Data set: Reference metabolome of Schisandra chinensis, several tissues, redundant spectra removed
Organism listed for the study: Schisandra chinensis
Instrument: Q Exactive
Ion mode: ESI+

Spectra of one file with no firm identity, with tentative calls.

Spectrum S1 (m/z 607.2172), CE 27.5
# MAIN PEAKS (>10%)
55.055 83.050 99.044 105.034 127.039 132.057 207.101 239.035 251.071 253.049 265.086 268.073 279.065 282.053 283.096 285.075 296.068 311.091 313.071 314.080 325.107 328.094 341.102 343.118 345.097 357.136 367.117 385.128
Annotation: Tentative composition C33H35O11+.
Peaks: m/z 55.055 C4H7+; m/z 83.050 C5H7O+; m/z 99.044 C5H7O2+; m/z 105.034 C7H5O+; m/z 127.039 C6H7O3+; m/z 132.057 C9H8O+•; m/z 207.101 C12H15O3+; m/z 251.071 C16H11O3+; m/z 253.049 C15H9O4+; m/z 265.086 C17H13O3+; m/z 268.073 C16H12O4+•; m/z 279.065 C17H11O4+; m/z 282.053 C16H10O5+•; m/z 283.096 C17H15O4+; m/z 296.068 C17H12O5+•; m/z 311.091 C18H15O5+; m/z 313.071 C17H13O6+; m/z 314.080 C17H14O6+•; m/z 325.107 C19H17O5+; m/z 328.094 C18H16O6+•; m/z 341.102 C19H17O6+; m/z 343.118 C19H19O6+; m/z 345.097 C18H17O7+; m/z 385.128 C21H21O7+

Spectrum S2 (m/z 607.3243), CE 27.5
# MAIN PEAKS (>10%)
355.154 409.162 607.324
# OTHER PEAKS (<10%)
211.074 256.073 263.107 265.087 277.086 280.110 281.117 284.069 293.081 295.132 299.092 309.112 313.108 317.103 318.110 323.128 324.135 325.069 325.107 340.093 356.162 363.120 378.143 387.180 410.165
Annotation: C34H48NaO8+; most likely C34H48O8 as [M+Na]+. No structure assigned.
Peaks: m/z 263.107 C18H15O2+; m/z 265.087 C17H13O3+; m/z 277.086 C18H13O3+; m/z 280.110 C18H16O3+•; m/z 281.117 C18H17O3+; m/z 293.081 C18H13O4+; m/z 295.132 C19H19O3+; m/z 299.092 C17H15O5+; m/z 309.112 C19H17O4+; m/z 313.108 C18H17O5+; m/z 317.103 C17H17O6+; m/z 318.110 C17H18O6+•; m/z 323.128 C20H19O4+; m/z 324.135 C20H20O4+•; m/z 325.069 C16H14NaO6+; m/z 325.107 C19H17O5+; m/z 340.093 C17H17NaO6+•; m/z 355.154 C21H23O5+; m/z 356.162 C21H24O5+•; m/z 363.120 C20H20NaO5+; m/z 378.143 C21H23NaO5+•; m/z 387.180 C22H27O6+; m/z 409.162 C22H26NaO6+; m/z 607.324 C34H48NaO8+ (precursor)

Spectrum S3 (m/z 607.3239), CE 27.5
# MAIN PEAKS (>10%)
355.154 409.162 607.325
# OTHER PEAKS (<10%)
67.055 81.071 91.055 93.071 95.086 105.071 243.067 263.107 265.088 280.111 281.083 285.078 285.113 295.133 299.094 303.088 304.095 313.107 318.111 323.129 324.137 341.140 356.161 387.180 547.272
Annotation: C34H48NaO8+; most likely C34H48O8 as [M+Na]+. No structure assigned.
Peaks: m/z 67.055 C5H7+; m/z 81.071 C6H9+; m/z 91.055 C7H7+; m/z 93.071 C7H9+; m/z 95.086 C7H11+; m/z 105.071 C8H9+; m/z 263.107 C18H15O2+; m/z 280.111 C18H16O3+•; m/z 285.113 C17H17O4+; m/z 295.133 C19H19O3+; m/z 304.095 C16H16O6+•; m/z 313.107 C18H17O5+; m/z 318.111 C17H18O6+•; m/z 323.129 C20H19O4+; m/z 324.137 C20H20O4+•; m/z 355.154 C21H23O5+; m/z 356.161 C19H25NaO5+•; m/z 387.180 C22H27O6+; m/z 409.162 C22H26NaO6+; m/z 607.325 C34H48NaO8+ (precursor)

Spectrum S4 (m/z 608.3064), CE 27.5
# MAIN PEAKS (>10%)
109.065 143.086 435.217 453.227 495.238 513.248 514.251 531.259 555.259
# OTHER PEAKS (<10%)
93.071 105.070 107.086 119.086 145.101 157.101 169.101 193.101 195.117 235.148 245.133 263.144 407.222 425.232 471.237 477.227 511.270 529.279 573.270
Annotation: C31H46NO11+; most likely C31H42O11 as [M+NH4]+. No structure assigned.
Peaks: m/z 93.071 C7H9+; m/z 105.070 C8H9+; m/z 107.086 C8H11+; m/z 109.065 C7H9O+; m/z 119.086 C9H11+; m/z 143.086 C11H11+; m/z 145.101 C11H13+; m/z 157.101 C12H13+; m/z 169.101 C13H13+; m/z 193.101 C15H13+; m/z 195.117 C15H15+; m/z 235.148 C18H19+; m/z 245.133 C19H17+; m/z 263.144 C19H19O+; m/z 425.232 C26H33O5+; m/z 471.237 C27H35O7+; m/z 477.227 C29H33O6+; m/z 495.238 C29H35O7+; m/z 511.270 C30H39O7+ loss of CH7NO4; m/z 513.248 C29H37O8+ loss of C2H9NO3; m/z 531.259 C29H39O9+ loss of C2H7NO2; m/z 555.259 C31H39O9+ loss of 2 H2O + NH3; m/z 573.270 C31H41O10+ loss of H2O + NH3
Structure candidates for C31H42O11 [M+NH4]+, most likely first: 0.20 CC(=O)OC(C1CC(C)C(=O)O1)C(C)C1C2C3(O)OC4(CCC12C)C(CCC1C(C)(C)OC2CC(=O)OC21C4O)C3=O; 0.80 not listed

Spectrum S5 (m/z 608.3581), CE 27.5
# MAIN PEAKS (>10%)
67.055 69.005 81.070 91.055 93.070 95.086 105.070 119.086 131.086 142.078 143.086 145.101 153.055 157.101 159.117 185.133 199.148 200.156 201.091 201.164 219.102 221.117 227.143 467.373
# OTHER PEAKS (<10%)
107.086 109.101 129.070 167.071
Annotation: Candidate ion formulas, none certain: C36H50NO7+ (89% of fragment height). If C36H50NO7+: fragments: 227.143 C16H19O+, 221.117 C13H17O3+, 219.102 C13H15O3+, 201.164 C15H21+, 201.091 C13H13O2+, 199.148 C15H19+, 185.133 C14H17+, 167.071 C9H11O3+, 159.117 C12H15+, 157.101 C12H13+, 153.055 C8H9O3+, 145.101 C11H13+, 143.086 C11H11+, 131.086 C10H11+, 129.070 C10H9+, 119.086 C9H11+, 109.101 C8H13+, 107.086 C8H11+, 105.070 C8H9+, 95.086 C7H11+, 93.070 C7H9+, 91.055 C7H7+, 81.070 C6H9+, 67.055 C5H7+. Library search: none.

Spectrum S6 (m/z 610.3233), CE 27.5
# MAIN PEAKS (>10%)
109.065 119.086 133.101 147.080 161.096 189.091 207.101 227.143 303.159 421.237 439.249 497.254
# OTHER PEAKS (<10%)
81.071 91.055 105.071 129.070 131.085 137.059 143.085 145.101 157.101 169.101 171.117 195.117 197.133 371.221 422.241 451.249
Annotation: Low-mass fragments fit 171.117 C13H15+, 169.101 C13H13+, 145.101 C11H13+, 143.085 C11H11+, 133.101 C10H13+, 131.085 C10H11+, 119.086 C9H11+, 109.065 C7H9O+, 105.071 C8H9+, 91.055 C7H7+. No formula scored well. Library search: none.

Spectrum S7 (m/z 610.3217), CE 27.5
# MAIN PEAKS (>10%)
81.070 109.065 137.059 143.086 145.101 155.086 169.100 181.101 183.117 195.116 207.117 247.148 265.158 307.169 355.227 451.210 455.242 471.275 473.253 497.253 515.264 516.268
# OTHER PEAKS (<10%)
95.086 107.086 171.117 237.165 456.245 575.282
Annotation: Tentative composition C31H48NO11+.
Peaks: m/z 81.070 C6H9+; m/z 95.086 C7H11+; m/z 107.086 C8H11+; m/z 109.065 C7H9O+; m/z 137.059 C8H9O2+; m/z 143.086 C11H11+; m/z 145.101 C11H13+; m/z 155.086 C12H11+; m/z 171.117 C13H15+; m/z 181.101 C14H13+; m/z 183.117 C14H15+; m/z 207.117 C16H15+; m/z 237.165 C18H21+; m/z 247.148 C19H19+; m/z 307.169 C21H23O2+; m/z 355.227 C23H31O3+; m/z 471.275 C28H39O6+; m/z 473.253 C27H37O7+; m/z 497.253 C29H37O7+; m/z 515.264 C29H39O8+ loss of C2H9NO3

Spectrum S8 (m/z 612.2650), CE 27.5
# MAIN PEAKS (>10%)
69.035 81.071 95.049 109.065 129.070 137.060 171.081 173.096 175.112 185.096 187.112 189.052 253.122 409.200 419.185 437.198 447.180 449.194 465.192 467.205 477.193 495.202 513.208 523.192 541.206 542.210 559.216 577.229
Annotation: Tentative composition C29H42NO13+.
Peaks: m/z 81.071 C6H9+; m/z 95.049 C6H7O+; m/z 109.065 C7H9O+; m/z 129.070 C10H9+; m/z 137.060 C8H9O2+; m/z 171.081 C12H11O+; m/z 173.096 C12H13O+; m/z 175.112 C12H15O+; m/z 185.096 C13H13O+; m/z 187.112 C13H15O+; m/z 253.122 C17H17O2+; m/z 419.185 C26H27O5+; m/z 437.198 C26H29O6+; m/z 447.180 C27H27O6+; m/z 465.192 C27H29O7+; m/z 477.193 C28H29O7+; m/z 495.202 C28H31O8+; m/z 577.229 C29H37O12+ loss of H2O + NH3
